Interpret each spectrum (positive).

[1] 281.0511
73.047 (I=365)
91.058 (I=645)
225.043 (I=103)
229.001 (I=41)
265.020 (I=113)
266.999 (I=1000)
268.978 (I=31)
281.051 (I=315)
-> Likely siloxane background ion. RT 0.1 min.

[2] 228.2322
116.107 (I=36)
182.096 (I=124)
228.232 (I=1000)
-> Ion formula probably C14H30NO+. A better scan would help confirm this. RT 0.2 min.

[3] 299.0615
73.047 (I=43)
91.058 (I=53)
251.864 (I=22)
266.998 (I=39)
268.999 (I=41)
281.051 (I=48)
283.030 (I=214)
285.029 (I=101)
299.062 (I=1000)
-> Likely metal adduct ion. RT 0.2 min.

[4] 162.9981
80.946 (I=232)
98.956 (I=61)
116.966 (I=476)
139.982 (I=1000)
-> Likely inorganic or metal-containing ion. RT 0.2 min.

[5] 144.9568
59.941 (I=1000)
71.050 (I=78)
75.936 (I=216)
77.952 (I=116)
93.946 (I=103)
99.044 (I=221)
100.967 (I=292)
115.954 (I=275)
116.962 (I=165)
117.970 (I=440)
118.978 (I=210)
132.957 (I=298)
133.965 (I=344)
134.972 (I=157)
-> Likely inorganic or metal-containing ion. RT 0.2 min.

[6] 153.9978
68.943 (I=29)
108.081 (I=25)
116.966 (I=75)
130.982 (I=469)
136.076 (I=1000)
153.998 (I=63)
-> Likely inorganic or metal-containing ion. RT 0.3 min.

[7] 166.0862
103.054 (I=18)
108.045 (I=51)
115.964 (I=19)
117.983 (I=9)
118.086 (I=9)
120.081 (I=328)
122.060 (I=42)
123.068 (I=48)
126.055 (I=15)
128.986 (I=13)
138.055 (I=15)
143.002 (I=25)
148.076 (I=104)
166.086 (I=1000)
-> [M+H]+ of C9H11NO2, probably Phenylalanine, NC(Cc1ccccc1)C(=O)O. RT 0.3 min.
Chance of each structure for C9H11NO2 [M+H]+: Phenylalanine, NC(Cc1ccccc1)C(=O)O: 0.73; other: 0.27
Peaks: 166.086 precursor; 148.076 C9H10NO+; 138.055 C7H8NO2+; 126.055 C6H8NO2+; 123.068 C7H9NO+•; 122.060 C7H8NO+; 120.081 C8H10N+ phenylalanine immonium; 108.045 C6H6NO+; 103.054 C8H7+

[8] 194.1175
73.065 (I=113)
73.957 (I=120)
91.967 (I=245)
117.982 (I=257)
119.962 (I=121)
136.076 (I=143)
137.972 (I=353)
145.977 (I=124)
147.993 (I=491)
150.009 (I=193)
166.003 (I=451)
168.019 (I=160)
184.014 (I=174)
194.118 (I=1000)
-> Ion formula probably C11H16NO2+. Some main peaks are unassigned, so the spectrum may be mixed. RT 0.3 min.

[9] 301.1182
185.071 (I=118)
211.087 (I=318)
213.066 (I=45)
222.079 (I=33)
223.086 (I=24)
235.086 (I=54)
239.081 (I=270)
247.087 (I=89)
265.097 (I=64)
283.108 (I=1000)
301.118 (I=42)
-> Tentatively 3,4,5-trihydroxy-1-(9H-pyrido[3,4-b]indol-1-yl)pentan-1-one, O=C(CC(O)C(O)CO)c1nccc2c1[nH]c1ccccc12 (C16H16N2O4, [M+H]+). Class: Harmala alkaloids. RT 0.3 min.
Chance of each structure for C16H16N2O4 [M+H]+: 3,4,5-trihydroxy-1-(9H-pyrido[3,4-b]indol-1-yl)pentan-1-one, O=C(CC(O)C(O)CO)c1nccc2c1[nH]c1ccccc12: 0.64; 3,4,5-trihydroxy-2-(9H-pyrido[3,4-b]indol-1-yl)pentanal, O=CC(c1nccc2c1[nH]c1ccccc12)C(O)C(O)CO: 0.03; other: 0.33
Peaks: 301.118 precursor; 283.108 C16H15N2O3+; 265.097 C16H13N2O2+; 247.087 C16H11N2O+; 239.081 C14H11N2O2+; 235.086 C15H11N2O+; 213.066 C12H9N2O2+; 211.087 C13H11N2O+; 185.071 C11H9N2O+

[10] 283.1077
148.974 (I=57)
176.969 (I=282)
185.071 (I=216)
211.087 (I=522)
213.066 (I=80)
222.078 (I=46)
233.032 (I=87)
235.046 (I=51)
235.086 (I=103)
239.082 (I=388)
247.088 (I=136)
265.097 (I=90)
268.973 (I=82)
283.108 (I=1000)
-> Ion C16H15N2O3+, likely [M+H]+ of C16H14N2O3; structure open. RT 0.3 min.
Peaks: 283.108 precursor; 247.088 C16H11N2O+; 239.082 C14H11N2O2+; 235.086 C15H11N2O+; 213.066 C12H9N2O2+; 211.087 C13H11N2O+; 185.071 C11H9N2O+

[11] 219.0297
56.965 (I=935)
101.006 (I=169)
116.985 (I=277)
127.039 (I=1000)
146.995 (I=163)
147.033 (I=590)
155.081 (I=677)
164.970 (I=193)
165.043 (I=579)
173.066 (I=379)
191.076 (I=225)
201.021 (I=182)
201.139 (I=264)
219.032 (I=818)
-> No formula scored well. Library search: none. RT 0.3 min.

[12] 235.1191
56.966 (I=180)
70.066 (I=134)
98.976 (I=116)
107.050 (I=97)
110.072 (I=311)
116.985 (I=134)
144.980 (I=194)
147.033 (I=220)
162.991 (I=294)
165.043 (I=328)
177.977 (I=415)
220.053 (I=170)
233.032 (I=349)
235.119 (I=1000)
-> Ion formula probably C11H15N4O2+. A better scan would help confirm this. Some main peaks are unassigned, so the spectrum may be mixed. RT 0.3 min.

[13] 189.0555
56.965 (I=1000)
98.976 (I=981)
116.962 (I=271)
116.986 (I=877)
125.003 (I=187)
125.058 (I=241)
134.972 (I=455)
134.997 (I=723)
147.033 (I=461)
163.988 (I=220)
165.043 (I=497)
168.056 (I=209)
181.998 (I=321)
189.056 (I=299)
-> No formula scored well. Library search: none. RT 0.3 min.

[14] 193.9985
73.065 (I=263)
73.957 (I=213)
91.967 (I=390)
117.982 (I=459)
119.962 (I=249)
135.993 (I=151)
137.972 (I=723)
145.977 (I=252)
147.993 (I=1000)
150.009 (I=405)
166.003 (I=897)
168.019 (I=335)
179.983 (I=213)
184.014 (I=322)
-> Ion formula probably C7H6ClNNaO2+. RT 0.3 min.
Peaks: 179.983 C6H4ClNNaO2+; 166.003 C6H6ClNNaO+; 150.009 C6H6ClNNa+; 147.993 C6H4ClNNa+; 137.972 C4H2ClNNaO+; 135.993 C5H4ClNNa+; 119.962 C4ClNNa+

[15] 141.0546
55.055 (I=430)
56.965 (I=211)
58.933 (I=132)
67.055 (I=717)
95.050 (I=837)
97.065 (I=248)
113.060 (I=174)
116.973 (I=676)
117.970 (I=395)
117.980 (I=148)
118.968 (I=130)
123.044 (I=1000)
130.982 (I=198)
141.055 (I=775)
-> Ion C7H9O3+, likely [M+H]+ of C7H8O3; structure open. RT 0.3 min.
Peaks: 141.055 precursor; 123.044 C7H7O2+; 113.060 C6H9O2+; 97.065 C6H9O+; 95.050 C6H7O+; 67.055 C5H7+; 55.055 C4H7+

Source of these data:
Listed for the study as a whole: Botrytis cinerea, Bacillus subtilis
Acquired on: Q Exactive HF
Preparation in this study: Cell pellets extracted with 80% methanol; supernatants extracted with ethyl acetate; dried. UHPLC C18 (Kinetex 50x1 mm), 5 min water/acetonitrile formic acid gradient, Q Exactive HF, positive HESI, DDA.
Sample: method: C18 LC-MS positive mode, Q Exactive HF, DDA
Study: Botrytis-Bacillus - Interaction
